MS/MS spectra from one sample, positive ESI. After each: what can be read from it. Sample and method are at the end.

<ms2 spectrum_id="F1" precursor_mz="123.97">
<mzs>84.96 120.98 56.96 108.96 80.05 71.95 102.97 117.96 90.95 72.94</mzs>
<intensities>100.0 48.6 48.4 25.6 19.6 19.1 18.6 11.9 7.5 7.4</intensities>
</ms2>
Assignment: Reads as inorganic or metal-containing ion. Confidence 0.65. Retention time: 168 s.

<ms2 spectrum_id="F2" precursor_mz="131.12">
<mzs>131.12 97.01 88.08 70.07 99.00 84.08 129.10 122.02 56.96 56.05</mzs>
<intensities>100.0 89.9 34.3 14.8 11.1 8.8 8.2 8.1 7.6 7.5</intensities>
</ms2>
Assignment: Best ion formula, uncertain: C6H15N2O+. Retention time: 173 s.

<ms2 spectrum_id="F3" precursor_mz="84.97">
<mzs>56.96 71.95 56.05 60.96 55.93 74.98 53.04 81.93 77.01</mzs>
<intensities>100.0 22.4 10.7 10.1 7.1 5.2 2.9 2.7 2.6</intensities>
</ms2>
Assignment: Reads as inorganic or metal-containing ion. Confidence 0.80. Retention time: 174 s.

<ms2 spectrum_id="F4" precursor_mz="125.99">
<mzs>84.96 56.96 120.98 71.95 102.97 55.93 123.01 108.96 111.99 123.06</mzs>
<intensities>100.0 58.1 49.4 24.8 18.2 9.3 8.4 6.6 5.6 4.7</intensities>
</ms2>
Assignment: Reads as inorganic or metal-containing ion. Confidence 0.80. Retention time: 175 s.

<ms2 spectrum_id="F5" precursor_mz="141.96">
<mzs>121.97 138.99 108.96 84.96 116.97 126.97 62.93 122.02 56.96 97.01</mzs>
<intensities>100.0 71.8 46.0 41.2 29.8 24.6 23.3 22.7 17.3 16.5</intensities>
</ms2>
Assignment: Reads as inorganic or metal-containing ion. Confidence 0.80. Retention time: 179 s.

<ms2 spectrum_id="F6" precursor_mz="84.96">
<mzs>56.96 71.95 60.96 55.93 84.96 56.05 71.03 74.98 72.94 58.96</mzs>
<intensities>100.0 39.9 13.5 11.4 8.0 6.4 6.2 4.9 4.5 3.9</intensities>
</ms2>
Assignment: Reads as inorganic or metal-containing ion. Confidence 0.80. Retention time: 180 s.

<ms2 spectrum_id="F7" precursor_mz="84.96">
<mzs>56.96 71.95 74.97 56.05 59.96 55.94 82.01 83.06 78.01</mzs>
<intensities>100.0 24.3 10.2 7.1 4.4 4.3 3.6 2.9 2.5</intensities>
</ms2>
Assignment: Reads as inorganic or metal-containing ion. Confidence 0.80. Retention time: 183 s.

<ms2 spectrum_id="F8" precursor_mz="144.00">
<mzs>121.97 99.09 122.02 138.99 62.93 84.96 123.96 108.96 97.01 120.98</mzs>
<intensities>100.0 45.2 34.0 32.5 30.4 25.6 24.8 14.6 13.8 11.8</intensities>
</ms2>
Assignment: Reads as inorganic or metal-containing ion. This scan alone may not settle the call. Confidence 0.78. Retention time: 184 s.

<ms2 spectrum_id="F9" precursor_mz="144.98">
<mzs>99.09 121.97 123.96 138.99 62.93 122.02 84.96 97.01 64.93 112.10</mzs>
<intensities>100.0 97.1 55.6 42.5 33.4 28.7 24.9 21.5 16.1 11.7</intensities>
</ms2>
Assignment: Best ion formula, uncertain: C5H2N2NaS+. The call may need more than this one scan. Retention time: 204 s.

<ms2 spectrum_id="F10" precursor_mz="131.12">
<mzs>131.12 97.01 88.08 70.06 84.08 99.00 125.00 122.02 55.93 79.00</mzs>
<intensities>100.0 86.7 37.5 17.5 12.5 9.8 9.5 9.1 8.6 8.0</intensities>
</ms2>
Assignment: Best ion formula, uncertain: C6H15N2O+. Retention time: 205 s.

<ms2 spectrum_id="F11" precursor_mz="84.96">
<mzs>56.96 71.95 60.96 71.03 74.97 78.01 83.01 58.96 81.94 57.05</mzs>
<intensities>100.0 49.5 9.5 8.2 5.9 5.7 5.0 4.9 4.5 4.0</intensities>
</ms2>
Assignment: Reads as inorganic or metal-containing ion. Confidence 0.80. Retention time: 208 s.

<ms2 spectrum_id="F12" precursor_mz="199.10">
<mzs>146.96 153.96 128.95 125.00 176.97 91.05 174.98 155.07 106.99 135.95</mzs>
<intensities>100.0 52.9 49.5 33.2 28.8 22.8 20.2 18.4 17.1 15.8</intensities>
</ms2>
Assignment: Best ion formula, uncertain: C10H15O4+. The call may need more than this one scan. Retention time: 209 s.

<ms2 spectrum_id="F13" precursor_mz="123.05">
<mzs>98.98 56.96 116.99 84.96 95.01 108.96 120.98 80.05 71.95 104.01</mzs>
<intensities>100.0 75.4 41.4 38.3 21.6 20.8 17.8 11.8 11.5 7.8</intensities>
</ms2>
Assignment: Probably not a sample metabolite as such: calcium adduct ion, CaC6H11+. Confidence 0.74. Retention time: 232 s.

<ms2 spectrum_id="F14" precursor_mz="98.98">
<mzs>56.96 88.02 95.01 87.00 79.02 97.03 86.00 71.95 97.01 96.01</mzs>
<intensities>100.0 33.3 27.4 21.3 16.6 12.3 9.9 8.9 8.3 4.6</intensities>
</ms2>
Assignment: Reads as inorganic or metal-containing ion. This scan alone may not settle the call. Confidence 0.76. Retention time: 236 s.

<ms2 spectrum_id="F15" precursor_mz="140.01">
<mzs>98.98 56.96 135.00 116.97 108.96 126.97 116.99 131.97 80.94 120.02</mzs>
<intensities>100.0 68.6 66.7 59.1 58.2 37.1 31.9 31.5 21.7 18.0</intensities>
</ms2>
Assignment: Reads as inorganic or metal-containing ion. Confidence 0.65. Retention time: 239 s.

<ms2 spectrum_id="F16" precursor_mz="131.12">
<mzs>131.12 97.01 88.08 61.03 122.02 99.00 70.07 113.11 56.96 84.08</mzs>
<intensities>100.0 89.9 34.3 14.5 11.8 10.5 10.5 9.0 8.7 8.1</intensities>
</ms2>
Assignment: Best ion formula, uncertain: C6H15N2O+. Retention time: 242 s.

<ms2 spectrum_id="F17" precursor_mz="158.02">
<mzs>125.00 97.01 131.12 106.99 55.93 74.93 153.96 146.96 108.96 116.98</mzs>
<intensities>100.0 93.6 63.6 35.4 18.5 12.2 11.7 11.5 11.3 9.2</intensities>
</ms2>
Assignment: Probably not a sample metabolite as such: calcium adduct ion, CaC7H6N2+. Confidence 0.55. Retention time: 243 s.

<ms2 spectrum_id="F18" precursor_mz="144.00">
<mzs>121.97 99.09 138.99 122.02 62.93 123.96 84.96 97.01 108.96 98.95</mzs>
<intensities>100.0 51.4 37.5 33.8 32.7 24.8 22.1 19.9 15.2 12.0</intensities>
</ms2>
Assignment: Reads as inorganic or metal-containing ion. This scan alone may not settle the call. Confidence 0.73. Retention time: 248 s.

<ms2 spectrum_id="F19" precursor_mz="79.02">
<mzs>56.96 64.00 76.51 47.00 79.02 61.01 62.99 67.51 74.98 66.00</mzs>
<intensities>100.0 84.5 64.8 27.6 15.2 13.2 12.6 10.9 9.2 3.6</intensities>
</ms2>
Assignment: C2H7OS+; most likely C2H6OS as [M+H]+. No structure assigned. Retention time: 251 s.

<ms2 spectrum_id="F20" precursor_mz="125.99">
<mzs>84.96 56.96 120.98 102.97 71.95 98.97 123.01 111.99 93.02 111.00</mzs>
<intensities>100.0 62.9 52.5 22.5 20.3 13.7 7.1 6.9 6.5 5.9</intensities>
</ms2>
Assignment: Reads as inorganic or metal-containing ion. Confidence 0.80. Retention time: 256 s.

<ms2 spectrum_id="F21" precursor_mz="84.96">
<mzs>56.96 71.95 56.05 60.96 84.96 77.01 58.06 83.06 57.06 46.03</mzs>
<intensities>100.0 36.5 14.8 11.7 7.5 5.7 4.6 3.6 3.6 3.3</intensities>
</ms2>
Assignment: Reads as inorganic or metal-containing ion. Confidence 0.80. Retention time: 260 s.

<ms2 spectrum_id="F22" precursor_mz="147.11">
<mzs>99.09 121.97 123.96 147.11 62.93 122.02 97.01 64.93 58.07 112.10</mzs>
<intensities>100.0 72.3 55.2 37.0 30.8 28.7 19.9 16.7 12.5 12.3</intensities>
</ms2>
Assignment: Best ion formula, uncertain: C6H15N2O2+. Retention time: 262 s.

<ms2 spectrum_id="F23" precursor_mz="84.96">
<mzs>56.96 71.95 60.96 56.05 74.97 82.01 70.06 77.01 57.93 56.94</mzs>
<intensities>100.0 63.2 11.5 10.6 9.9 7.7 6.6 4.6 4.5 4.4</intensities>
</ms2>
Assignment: Reads as inorganic or metal-containing ion. Confidence 0.80. Retention time: 268 s.

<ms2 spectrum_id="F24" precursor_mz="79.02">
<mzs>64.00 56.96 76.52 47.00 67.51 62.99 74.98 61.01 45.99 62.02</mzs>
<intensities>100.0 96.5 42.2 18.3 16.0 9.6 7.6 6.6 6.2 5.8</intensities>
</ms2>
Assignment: C2H7OS+; most likely C2H6OS as [M+H]+. No structure assigned. Retention time: 270 s.

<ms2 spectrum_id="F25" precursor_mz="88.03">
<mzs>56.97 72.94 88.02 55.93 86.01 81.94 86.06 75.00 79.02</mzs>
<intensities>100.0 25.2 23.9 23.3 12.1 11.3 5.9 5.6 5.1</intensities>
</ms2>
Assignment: Reads as inorganic or metal-containing ion. Confidence 0.80. Retention time: 273 s.

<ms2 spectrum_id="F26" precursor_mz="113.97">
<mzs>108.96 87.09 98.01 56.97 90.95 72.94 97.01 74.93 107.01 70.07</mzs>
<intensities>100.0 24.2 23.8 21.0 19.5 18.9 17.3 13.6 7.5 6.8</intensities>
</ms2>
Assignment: Reads as inorganic or metal-containing ion. This scan alone may not settle the call. Confidence 0.72. Retention time: 285 s.

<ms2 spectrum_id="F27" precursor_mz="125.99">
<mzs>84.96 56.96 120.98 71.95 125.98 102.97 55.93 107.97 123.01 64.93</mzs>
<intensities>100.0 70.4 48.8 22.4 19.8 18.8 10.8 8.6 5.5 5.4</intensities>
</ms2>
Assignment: Reads as inorganic or metal-containing ion. Confidence 0.80. Retention time: 286 s.

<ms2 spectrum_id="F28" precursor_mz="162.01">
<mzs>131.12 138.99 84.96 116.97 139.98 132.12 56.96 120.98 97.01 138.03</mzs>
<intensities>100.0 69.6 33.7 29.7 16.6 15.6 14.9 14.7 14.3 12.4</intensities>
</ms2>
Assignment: Reads as inorganic or metal-containing ion. This scan alone may not settle the call. Confidence 0.77. Retention time: 287 s.

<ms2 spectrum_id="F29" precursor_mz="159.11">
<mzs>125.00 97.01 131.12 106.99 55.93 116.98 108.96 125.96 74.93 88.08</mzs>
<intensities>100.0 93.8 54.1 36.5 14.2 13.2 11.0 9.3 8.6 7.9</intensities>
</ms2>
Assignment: Best ion formula, uncertain: C7H15N2O2+. The call may need more than this one scan. Retention time: 292 s.

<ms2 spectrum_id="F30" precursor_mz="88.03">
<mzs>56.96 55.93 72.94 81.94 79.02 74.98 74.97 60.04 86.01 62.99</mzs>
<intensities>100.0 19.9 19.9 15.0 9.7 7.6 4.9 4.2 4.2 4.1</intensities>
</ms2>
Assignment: Reads as inorganic or metal-containing ion. This scan alone may not settle the call. Confidence 0.62. Retention time: 293 s.

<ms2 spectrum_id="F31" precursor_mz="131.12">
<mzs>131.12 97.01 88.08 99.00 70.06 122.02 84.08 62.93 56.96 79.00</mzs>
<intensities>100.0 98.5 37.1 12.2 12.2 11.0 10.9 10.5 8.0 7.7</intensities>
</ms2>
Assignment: Best ion formula, uncertain: C6H15N2O+. Retention time: 299 s.

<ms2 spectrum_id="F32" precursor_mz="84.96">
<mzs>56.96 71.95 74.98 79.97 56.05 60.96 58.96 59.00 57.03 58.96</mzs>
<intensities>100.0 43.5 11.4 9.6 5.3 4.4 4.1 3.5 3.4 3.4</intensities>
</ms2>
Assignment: Reads as inorganic or metal-containing ion. Confidence 0.80. Retention time: 302 s.

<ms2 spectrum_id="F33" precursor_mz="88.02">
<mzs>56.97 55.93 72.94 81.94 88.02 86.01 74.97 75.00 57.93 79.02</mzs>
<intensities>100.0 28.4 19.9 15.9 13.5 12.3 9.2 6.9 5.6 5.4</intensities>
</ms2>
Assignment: Reads as inorganic or metal-containing ion. Confidence 0.80. Retention time: 319 s.

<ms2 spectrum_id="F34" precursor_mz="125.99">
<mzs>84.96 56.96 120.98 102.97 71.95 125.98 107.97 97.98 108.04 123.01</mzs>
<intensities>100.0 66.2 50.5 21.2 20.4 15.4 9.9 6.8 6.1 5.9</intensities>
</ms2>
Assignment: Reads as inorganic or metal-containing ion. Confidence 0.80. Retention time: 320 s.

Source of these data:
Species: Psiadia lucida
Preparation in this study: Plant extracts in hexane or methanol; LC-MS/MS with collision energies of 20 and 40 eV; different injection volumes.
Extract: hexane extract
Project: LC-MS/MS analysis of Psiadia lucida from Madagascar
Keywords: Psiadia, lucida, Madagascar
